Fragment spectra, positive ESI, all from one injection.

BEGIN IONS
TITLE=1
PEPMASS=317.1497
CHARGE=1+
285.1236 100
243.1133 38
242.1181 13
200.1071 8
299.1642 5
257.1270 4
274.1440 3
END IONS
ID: Likely formula C17H20N2O4 ([M+H]+, ion C17H21N2O4+). Estimated probability 0.88. RT = 6.3 min.
Fragment ions: 285.1236 C16H17N2O3+ (CH4O lost) | 243.1133 C14H15N2O2+ (C3H6O2 lost) | 242.1181 C15H16NO2+ (C2H5NO2 lost) | 200.1071 C13H14NO+

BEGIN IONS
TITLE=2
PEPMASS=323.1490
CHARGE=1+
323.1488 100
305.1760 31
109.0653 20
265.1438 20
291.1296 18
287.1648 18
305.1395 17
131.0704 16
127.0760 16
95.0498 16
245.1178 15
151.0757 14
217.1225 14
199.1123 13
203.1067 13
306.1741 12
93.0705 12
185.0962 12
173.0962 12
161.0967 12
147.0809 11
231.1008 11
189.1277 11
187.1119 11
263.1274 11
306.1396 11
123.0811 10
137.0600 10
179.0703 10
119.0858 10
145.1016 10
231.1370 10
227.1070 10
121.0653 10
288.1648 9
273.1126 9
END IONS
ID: Likely formula C17H22O6 ([M+H]+, ion C17H23O6+). Estimated probability 0.84. RT = 6.0 min.
Fragment ions: 323.1488 precursor | 305.1395 C17H21O5+ (H2O lost) | 273.1126 C16H17O4+ (CH6O2 lost) | 265.1438 C15H21O4+ (C2H2O2 lost) | 245.1178 C15H17O3+ (C2H6O3 lost) | 227.1070 C15H15O2+ (C2H8O4 lost) | 217.1225 C14H17O2+ | 203.1067 C13H15O2+ | 199.1123 C14H15O+ | 189.1277 C13H17O+ | 187.1119 C13H15O+ | 185.0962 C13H13O+ | 179.0703 C10H11O3+ | 173.0962 C12H13O+ | 161.0967 C11H13O+ | 151.0757 C9H11O2+ | 147.0809 C10H11O+ | 145.1016 C11H13+ | 137.0600 C8H9O2+ | 131.0704 C6H11O3+ | 127.0760 C7H11O2+ | 123.0811 C8H11O+ | 121.0653 C8H9O+ | 119.0858 C9H11+ | 109.0653 C7H9O+ | 95.0498 C6H7O+ | 93.0705 C7H9+

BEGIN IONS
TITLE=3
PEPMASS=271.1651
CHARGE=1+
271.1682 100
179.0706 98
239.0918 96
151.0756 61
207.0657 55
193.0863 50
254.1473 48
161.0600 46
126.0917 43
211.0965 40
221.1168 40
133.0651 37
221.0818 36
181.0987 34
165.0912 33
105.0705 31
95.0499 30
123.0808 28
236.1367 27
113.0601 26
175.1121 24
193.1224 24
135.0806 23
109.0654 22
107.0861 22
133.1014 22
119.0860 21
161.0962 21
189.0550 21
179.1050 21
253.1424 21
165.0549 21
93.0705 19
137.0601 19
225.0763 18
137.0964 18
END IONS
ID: By mass alone: 137.0964 C9H13O+, 137.0601 C8H9O2+, 135.0806 C9H11O+, 133.1014 C10H13+, 126.0917 C7H12NO+, 123.0808 C8H11O+, 119.0860 C9H11+, 113.0601 C6H9O2+, 109.0654 C7H9O+, 107.0861 C8H11+, 105.0705 C8H9+, 95.0499 C6H7O+, 93.0705 C7H9+. No formula scored well. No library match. RT = 6.0 min

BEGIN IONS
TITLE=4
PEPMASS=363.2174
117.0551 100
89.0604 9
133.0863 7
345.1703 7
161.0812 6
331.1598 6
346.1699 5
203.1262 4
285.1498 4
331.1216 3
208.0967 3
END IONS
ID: By mass alone: 161.0812 C7H13O4+, 133.0863 C6H13O3+, 117.0551 C5H9O3+, 89.0604 C4H9O2+. Tentative formulas, best first: C21H31O5+ 0.34. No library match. RT = 6.1 min

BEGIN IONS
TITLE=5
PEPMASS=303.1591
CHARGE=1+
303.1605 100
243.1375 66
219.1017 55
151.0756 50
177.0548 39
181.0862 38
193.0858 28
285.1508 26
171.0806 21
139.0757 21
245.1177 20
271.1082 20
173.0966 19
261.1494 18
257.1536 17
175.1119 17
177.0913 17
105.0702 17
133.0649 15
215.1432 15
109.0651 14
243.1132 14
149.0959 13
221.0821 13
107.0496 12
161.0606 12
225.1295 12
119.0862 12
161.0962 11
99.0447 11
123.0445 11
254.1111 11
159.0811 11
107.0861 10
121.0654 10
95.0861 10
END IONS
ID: Ion formula C18H23O4+; adduct and structure open. Estimated probability 0.99. RT = 6.1 min.
Fragment ions: 303.1605 precursor | 261.1494 C16H21O3+ (C2H2O lost) | 257.1536 C17H21O2+ (CH2O2 lost) | 245.1177 C15H17O3+ (C3H6O lost) | 221.0821 C12H13O4+ (C6H10 lost) | 219.1017 C13H15O3+ (C5H8O lost) | 215.1432 C15H19O+ (C3H4O3 lost) | 193.0858 C11H13O3+ | 181.0862 C10H13O3+ | 177.0913 C11H13O2+ | 177.0548 C10H9O3+ | 175.1119 C12H15O+ | 173.0966 C12H13O+ | 171.0806 C12H11O+ | 161.0962 C11H13O+ | 161.0606 C10H9O2+ | 159.0811 C11H11O+ | 151.0756 C9H11O2+ | 149.0959 C10H13O+ | 139.0757 C8H11O2+ | 133.0649 C9H9O+ | 123.0445 C7H7O2+ | 121.0654 C8H9O+ | 119.0862 C9H11+ | 109.0651 C7H9O+ | 107.0861 C8H11+ | 107.0496 C7H7O+ | 105.0702 C8H9+ | 99.0447 C5H7O2+ | 95.0861 C7H11+

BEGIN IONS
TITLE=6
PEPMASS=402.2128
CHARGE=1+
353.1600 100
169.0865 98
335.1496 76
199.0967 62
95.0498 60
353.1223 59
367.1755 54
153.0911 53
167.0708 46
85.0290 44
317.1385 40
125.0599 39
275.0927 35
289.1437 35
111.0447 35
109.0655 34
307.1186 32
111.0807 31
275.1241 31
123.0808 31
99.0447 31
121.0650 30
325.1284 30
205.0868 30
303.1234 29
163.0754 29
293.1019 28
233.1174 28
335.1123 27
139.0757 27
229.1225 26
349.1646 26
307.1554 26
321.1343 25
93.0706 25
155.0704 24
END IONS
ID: Tentative composition C19H32NO8+. Estimated probability 0.59. RT = 6.1 min.
Fragment ions: 367.1755 C19H27O7+ (H2O + NH3 lost) | 353.1600 C18H25O7+ (CH7NO lost) | 349.1646 C19H25O6+ (2 H2O + NH3 lost) | 335.1496 C18H23O6+ (CH9NO2 lost) | 325.1284 C16H21O7+ (C3H11NO lost) | 321.1343 C17H21O6+ (C2H11NO2 lost) | 317.1385 C18H21O5+ (CH11NO3 lost) | 307.1554 C17H23O5+ (C2H9NO3 lost) | 307.1186 C16H19O6+ (C3H13NO2 lost) | 303.1234 C17H19O5+ (C2H13NO3 lost) | 289.1437 C17H21O4+ | 205.0868 C12H13O3+ | 199.0967 C10H15O4+ | 169.0865 C9H13O3+ | 167.0708 C9H11O3+ | 163.0754 C10H11O2+ | 155.0704 C8H11O3+ | 153.0911 C9H13O2+ | 139.0757 C8H11O2+ | 125.0599 C7H9O2+ | 123.0808 C8H11O+ | 121.0650 C8H9O+ | 111.0807 C7H11O+ | 111.0447 C6H7O2+ | 109.0655 C7H9O+ | 99.0447 C5H7O2+ | 95.0498 C6H7O+ | 93.0706 C7H9+ | 85.0290 C4H5O2+

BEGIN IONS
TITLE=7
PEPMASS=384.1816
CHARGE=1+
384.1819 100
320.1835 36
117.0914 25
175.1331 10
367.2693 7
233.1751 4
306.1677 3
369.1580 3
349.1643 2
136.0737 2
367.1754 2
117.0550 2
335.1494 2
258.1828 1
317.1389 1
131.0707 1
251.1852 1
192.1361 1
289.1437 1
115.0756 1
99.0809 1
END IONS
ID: Likely formula C17H31NO5S ([M+Na]+, ion C17H31NNaO5S+). Estimated probability 0.85. RT = 6.2 min.
Fragment ions: 384.1819 precursor | 320.1835 C16H27NNaO4+ (CH4OS lost) | 306.1677 C15H25NNaO4+ (C2H6OS lost) | 258.1828 C15H25NNaO+ | 233.1751 C12H25O4+ | 175.1331 C9H19O3+ | 136.0737 C6H11NNaO+ | 117.0914 C6H13O2+ | 117.0550 C5H9O3+

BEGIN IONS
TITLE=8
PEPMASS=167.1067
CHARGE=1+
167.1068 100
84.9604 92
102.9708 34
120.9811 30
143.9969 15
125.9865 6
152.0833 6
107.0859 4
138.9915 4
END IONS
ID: Tentative composition C10H15O2+. Much of the strong signal is not assigned to this ion. RT = 6.3 min

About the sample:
Source given for the study: environmental samples
Acquired on: Q Exactive
Run details: method: acidic mobile phase; material: seawater dissolved organic matter; setting: surface seawater, pier
Dataset: 2D-DOM I
